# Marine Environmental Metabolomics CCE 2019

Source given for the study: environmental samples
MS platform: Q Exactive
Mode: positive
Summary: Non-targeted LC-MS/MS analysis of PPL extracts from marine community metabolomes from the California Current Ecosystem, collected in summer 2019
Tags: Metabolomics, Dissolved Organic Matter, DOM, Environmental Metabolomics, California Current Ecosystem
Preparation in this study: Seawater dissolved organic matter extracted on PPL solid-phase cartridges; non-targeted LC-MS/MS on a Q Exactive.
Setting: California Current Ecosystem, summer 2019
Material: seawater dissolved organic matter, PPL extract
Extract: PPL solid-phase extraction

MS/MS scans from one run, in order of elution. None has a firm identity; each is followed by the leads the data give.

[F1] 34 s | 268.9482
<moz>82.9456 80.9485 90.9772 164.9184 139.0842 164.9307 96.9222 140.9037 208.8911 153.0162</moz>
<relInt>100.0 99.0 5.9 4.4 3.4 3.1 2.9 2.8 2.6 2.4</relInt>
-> Likely inorganic or metal-containing ion.

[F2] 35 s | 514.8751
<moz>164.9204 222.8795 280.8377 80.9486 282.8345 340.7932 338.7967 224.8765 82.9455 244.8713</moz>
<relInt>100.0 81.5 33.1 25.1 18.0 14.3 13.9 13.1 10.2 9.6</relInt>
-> Likely inorganic or metal-containing ion.

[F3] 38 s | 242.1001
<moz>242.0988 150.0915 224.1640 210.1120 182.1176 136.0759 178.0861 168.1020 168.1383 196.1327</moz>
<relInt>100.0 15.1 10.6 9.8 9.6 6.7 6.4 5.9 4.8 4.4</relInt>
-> Formula: undetermined. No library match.

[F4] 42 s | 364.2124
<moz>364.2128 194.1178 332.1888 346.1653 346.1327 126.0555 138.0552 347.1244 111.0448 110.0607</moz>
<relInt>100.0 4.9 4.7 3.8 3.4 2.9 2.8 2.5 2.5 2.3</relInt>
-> Best ion formula, uncertain: C20H30NO5+.
Peak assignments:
110.0607 C6H8NO+
111.0448 C6H7O2+
126.0555 C6H8NO2+
138.0552 C7H8NO2+
194.1178 C11H16NO2+
364.2128 precursor

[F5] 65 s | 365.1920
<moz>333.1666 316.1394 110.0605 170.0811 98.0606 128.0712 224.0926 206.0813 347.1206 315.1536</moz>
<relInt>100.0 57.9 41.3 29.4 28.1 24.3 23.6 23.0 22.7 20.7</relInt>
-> Best ion formula, uncertain: C15H29N2O8+.
Peak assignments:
98.0606 C5H8NO+
110.0605 C6H8NO+
128.0712 C6H10NO2+
170.0811 C8H12NO3+
316.1394 C14H22NO7+ (loss of CH7NO)
333.1666 C14H25N2O7+ (loss of CH4O)

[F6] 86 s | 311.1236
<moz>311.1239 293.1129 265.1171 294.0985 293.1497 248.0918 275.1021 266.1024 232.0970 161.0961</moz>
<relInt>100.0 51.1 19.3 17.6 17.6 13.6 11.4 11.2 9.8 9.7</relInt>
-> Likely formula C14H18N2O6 ([M+H]+, ion C14H19N2O6+).
Peak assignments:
161.0961 C11H13O+
232.0970 C13H14NO3+ (loss of CH5NO3)
248.0918 C13H14NO4+ (loss of CH5NO2)
266.1024 C13H16NO5+ (loss of CH3NO)
294.0985 C14H16NO6+ (loss of NH3)
311.1239 precursor

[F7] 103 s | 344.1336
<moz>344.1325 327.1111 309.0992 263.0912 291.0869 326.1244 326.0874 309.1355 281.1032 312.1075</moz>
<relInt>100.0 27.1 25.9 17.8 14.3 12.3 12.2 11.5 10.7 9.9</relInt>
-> Mass differences fit H2O to 326.1244, CH4O to 312.1075. Formula: undetermined. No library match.

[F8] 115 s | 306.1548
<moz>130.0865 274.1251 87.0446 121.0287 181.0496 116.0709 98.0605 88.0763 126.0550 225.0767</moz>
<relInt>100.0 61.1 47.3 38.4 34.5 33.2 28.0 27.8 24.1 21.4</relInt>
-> Best ion formula, uncertain: C13H24NO7+. May be an in-source fragment.
Peak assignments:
87.0446 C4H7O2+
88.0763 C4H10NO+
98.0605 C5H8NO+
116.0709 C5H10NO2+
121.0287 C7H5O2+
126.0550 C6H8NO2+
130.0865 C6H12NO2+
225.0767 C11H13O5+ (loss of C2H11NO2)

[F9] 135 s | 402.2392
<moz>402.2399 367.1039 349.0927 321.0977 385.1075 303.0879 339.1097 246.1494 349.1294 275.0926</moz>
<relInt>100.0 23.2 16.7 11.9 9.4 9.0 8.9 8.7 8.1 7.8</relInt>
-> Formula: undetermined. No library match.

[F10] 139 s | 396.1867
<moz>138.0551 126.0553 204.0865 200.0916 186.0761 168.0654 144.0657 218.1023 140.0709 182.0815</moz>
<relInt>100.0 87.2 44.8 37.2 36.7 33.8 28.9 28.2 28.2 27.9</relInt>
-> Tentatively COC1OC(C)C(OC2OC(CO)C(O)C(OC)C2NC(C)=O)C(O)C1O or a related isomer (C16H29NO10, [M+H]+). Likely class: Organooxygen compounds.
Peak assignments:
126.0553 C6H8NO2+
138.0551 C7H8NO2+
140.0709 C7H10NO2+
144.0657 C6H10NO3+
168.0654 C8H10NO3+
182.0815 C9H12NO3+
186.0761 C8H12NO4+
200.0916 C9H14NO4+
204.0865 C8H14NO5+
218.1023 C9H16NO5+

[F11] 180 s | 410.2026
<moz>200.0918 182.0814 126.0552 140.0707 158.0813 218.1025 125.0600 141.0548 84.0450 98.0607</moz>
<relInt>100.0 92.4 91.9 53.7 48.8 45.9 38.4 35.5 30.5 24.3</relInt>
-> Ranked ion formulas (unconfirmed): C17H32NO10+ (88% of fragment height). If C17H32NO10+: peaks explained: 218.1025 C9H16NO5+, 200.0918 C9H14NO4+, 182.0814 C9H12NO3+, 158.0813 C7H12NO3+, 141.0548 C7H9O3+, 125.0600 C7H9O2+. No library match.

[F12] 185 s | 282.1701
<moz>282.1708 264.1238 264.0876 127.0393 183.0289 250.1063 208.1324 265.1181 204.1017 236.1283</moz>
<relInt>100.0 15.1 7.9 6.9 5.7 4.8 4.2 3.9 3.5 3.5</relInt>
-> Best ion formula, uncertain: C15H24NO4+.

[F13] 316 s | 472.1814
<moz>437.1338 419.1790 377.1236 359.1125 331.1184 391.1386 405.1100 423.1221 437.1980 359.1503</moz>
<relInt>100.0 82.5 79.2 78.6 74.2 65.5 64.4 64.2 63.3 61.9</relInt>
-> Composition C21H30NO11+; not identified further.
Peak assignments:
331.1184 C18H19O6+
359.1125 C19H19O7+
359.1503 C20H23O6+
377.1236 C19H21O8+ (loss of C2H9NO3)
419.1790 C18H29NO10+•

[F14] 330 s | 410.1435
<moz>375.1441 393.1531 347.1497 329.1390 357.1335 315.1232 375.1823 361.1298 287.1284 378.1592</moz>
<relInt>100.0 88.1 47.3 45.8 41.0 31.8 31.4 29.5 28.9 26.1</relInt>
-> Formula: undetermined. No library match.

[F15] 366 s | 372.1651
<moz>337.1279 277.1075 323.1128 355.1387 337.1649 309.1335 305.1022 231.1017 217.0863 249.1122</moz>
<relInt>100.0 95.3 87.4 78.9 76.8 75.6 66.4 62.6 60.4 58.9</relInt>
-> Likely formula C17H22O8 ([M+NH4]+, ion C17H26NO8+).
Peak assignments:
231.1017 C14H15O3+
249.1122 C14H17O4+
277.1075 C15H17O5+ (loss of C2H9NO3)
305.1022 C16H17O6+ (loss of CH9NO2)
309.1335 C16H21O6+ (loss of CH5NO2)
323.1128 C16H19O7+ (loss of CH7NO)
355.1387 C17H23O8+ (loss of NH3)

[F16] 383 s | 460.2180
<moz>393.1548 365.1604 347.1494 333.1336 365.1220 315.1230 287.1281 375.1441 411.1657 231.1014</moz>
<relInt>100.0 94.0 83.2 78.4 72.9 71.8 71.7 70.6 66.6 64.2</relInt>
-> Likely formula C21H30O10 ([M+NH4]+, ion C21H34NO10+).

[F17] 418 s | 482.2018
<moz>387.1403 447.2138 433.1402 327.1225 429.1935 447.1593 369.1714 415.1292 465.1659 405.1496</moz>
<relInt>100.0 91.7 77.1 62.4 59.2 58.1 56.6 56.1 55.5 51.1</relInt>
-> Composition C23H32NO10+; not identified further.

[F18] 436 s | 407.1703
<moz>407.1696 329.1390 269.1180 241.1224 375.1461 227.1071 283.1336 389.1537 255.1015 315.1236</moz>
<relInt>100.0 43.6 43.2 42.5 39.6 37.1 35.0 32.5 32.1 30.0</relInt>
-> Likely formula C21H26O8 ([M+H]+, ion C21H27O8+).
Peak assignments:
227.1071 C15H15O2+
241.1224 C16H17O2+
255.1015 C16H15O3+
269.1180 C17H17O3+
283.1336 C18H19O3+
315.1236 C18H19O5+ (loss of C3H8O3)
329.1390 C19H21O5+ (loss of C2H6O3)
375.1461 C20H23O7+ (loss of CH4O)
407.1696 precursor

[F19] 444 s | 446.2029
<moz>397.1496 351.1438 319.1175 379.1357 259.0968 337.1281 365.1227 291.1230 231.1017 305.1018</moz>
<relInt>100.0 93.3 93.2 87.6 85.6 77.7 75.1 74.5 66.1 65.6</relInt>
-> Likely metal adduct ion.

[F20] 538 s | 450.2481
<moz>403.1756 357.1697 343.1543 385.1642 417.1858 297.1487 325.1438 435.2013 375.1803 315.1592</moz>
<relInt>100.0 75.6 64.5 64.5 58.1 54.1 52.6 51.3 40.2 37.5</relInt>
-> Best ion formula, uncertain: C24H36NO7+. Much of the strong signal is not assigned to this ion.

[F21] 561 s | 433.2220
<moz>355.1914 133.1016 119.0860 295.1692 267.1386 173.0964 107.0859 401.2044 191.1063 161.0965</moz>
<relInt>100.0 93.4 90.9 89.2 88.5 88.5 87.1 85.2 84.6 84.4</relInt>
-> Likely formula C24H32O7 ([M+H]+, ion C24H33O7+).
Candidates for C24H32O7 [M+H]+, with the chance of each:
Atranone F, CC(=O)OC1C(C)=CCC2C(C(C)C)=CC(=O)OC2(C)CCC(C)=C2OC(=O)CC21O, p=0.08
COC1=CC(C)C2CC3OC(=O)CC4C(C)=C(OC)C(=O)C(C34C)C2(C)C1OC(C)=O, p=0.04
Atranone T, CC1=CCC2=C(C(C)C)C(O)C(=O)OC2(C)CCC(C)=C2OC(=O)C3C2C1OC3(C)O, p=0.04
something else, p=0.84
Peak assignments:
107.0859 C8H11+
119.0860 C9H11+
133.1016 C10H13+
161.0965 C11H13O+
173.0964 C12H13O+
267.1386 C18H19O2+
355.1914 C22H27O4+ (loss of C2H6O3)

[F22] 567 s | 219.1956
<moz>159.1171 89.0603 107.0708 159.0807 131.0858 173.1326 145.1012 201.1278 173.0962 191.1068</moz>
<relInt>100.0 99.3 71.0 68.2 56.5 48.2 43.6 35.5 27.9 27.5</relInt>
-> Likely formula C12H26O3 ([M+H]+, ion C12H27O3+).

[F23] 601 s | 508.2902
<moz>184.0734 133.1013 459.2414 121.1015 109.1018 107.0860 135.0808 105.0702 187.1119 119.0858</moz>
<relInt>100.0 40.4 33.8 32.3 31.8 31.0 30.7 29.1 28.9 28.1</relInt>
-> Low-mass fragments fit 135.0808 C9H11O+, 133.1013 C10H13+, 121.1015 C9H13+, 119.0858 C9H11+, 109.1018 C8H13+, 107.0860 C8H11+, 105.0702 C8H9+. Formula: undetermined. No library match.

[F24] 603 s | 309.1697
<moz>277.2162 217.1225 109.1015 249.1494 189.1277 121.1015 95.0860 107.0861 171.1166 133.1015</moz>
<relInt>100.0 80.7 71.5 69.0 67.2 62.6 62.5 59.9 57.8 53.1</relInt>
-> Composition C17H25O5+; not identified further.
Peak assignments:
95.0860 C7H11+
107.0861 C8H11+
109.1015 C8H13+
121.1015 C9H13+
133.1015 C10H13+
171.1166 C13H15+
189.1277 C13H17O+
217.1225 C14H17O2+ (loss of C3H8O3)
249.1494 C15H21O3+ (loss of C2H4O2)

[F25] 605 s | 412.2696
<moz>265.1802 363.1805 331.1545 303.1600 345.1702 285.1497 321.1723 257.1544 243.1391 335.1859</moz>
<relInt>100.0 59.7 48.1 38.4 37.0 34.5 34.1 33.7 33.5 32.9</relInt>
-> Best ion formula, uncertain: C22H38NO6+.

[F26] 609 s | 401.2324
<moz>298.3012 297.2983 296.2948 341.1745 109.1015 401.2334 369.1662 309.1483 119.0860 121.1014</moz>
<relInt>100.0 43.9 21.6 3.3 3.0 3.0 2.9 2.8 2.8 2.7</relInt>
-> Best ion formula, uncertain: C24H33O5+. Much of the strong signal is not assigned to this ion.

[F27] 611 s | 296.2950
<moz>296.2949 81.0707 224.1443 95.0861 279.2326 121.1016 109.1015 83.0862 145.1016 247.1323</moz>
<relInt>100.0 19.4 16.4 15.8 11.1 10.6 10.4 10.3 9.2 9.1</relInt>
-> Best ion formula, uncertain: C19H38NO+.
Peak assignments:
81.0707 C6H9+
83.0862 C6H11+
95.0861 C7H11+
109.1015 C8H13+
121.1016 C9H13+
296.2949 precursor

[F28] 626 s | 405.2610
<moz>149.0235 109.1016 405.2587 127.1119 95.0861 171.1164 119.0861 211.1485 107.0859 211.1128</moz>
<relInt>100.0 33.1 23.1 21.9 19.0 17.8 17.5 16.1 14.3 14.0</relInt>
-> Best ion formula, uncertain: C22H38NaO5+.
Peak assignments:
95.0861 C7H11+
107.0859 C8H11+
109.1016 C8H13+
119.0861 C9H11+
127.1119 C8H15O+
149.0235 C8H5O3+
211.1128 C15H15O+
211.1485 C16H19+
405.2587 precursor

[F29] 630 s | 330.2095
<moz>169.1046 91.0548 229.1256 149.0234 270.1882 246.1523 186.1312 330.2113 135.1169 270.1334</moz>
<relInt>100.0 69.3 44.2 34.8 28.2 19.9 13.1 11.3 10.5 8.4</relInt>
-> Likely formula C17H31NO3S ([M+H]+, ion C17H32NO3S+).
Peak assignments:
91.0548 C7H7+
135.1169 C10H15+
169.1046 C10H17S+
186.1312 C10H20NS+
229.1256 C12H21O2S+
246.1523 C12H24NO2S+ (loss of C5H8O)
330.2113 precursor

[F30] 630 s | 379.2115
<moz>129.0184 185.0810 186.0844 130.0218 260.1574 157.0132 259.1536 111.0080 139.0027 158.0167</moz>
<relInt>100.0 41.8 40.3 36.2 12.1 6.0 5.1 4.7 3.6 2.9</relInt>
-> Likely formula C21H30O6 ([M+H]+, ion C21H31O6+). This scan alone may not settle the call.
Candidates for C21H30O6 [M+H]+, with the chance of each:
6-beta-Hydroxycortisol, CC12CCC(=O)C=C1C(O)CC1C2C(O)CC2(C)C1CCC2(O)C(=O)CO, p=0.17
something else, p=0.83
Peak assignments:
111.0080 C5H3O3+
129.0184 C5H5O4+
157.0132 C6H5O5+
185.0810 C9H13O4+
260.1574 C20H20+•

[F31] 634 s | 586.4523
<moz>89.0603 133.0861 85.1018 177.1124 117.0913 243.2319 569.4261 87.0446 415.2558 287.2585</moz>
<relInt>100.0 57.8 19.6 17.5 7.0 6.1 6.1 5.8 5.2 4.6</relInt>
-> Tentatively CCCCCCCCCCCOCCOCCOCCOCCOCCOCCOCCOCCOCCO or a related isomer (C29H60O10, [M+NH4]+). Likely class: Organooxygen compounds.
Candidates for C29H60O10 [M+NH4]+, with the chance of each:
CCCCCCCCCCCOCCOCCOCCOCCOCCOCCOCCOCCOCCO, p=0.70
something else, p=0.30
Peak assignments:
85.1018 C6H13+
87.0446 C4H7O2+
89.0603 C4H9O2+
117.0913 C6H13O2+
133.0861 C6H13O3+
177.1124 C8H17O4+
243.2319 C15H31O2+
287.2585 C17H35O3+
415.2558 C18H39O10+
569.4261 C29H61O10+ (loss of NH3)

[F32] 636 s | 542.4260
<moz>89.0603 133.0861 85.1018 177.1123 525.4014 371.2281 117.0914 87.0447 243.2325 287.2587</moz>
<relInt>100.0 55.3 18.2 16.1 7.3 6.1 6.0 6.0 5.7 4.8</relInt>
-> Tentatively CCCCCCCCCCCOCCOCCOCCOCCOCCOCCOCCOCCO or a related isomer (C27H56O9, [M+NH4]+). Likely class: Organooxygen compounds.
Candidates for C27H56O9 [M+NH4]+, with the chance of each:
CCCCCCCCCCCOCCOCCOCCOCCOCCOCCOCCOCCO, p=0.52
something else, p=0.48
Peak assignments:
85.1018 C6H13+
87.0447 C4H7O2+
89.0603 C4H9O2+
117.0914 C6H13O2+
133.0861 C6H13O3+
177.1123 C8H17O4+
243.2325 C15H31O2+
287.2587 C17H35O3+
371.2281 C16H35O9+
525.4014 C27H57O9+ (loss of NH3)

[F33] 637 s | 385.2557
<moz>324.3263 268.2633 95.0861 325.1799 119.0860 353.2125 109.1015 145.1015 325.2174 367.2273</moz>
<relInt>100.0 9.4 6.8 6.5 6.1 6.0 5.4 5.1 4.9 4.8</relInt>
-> Composition C19H38NaO6+; not identified further. This ion alone may not settle the call.

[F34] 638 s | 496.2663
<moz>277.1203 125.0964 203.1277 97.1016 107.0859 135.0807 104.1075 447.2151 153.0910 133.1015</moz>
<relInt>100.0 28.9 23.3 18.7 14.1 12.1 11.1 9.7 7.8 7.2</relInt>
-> Likely formula C23H39ClO8 ([M+NH4]+, ion C23H43ClNO8+).
Peak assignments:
97.1016 C7H13+
107.0859 C8H11+
125.0964 C8H13O+
133.1015 C10H13+
135.0807 C9H11O+
153.0910 C9H13O2+
203.1277 C10H19O4+
277.1203 C13H22ClO4+
447.2151 C22H36ClO7+ (loss of CH7NO)
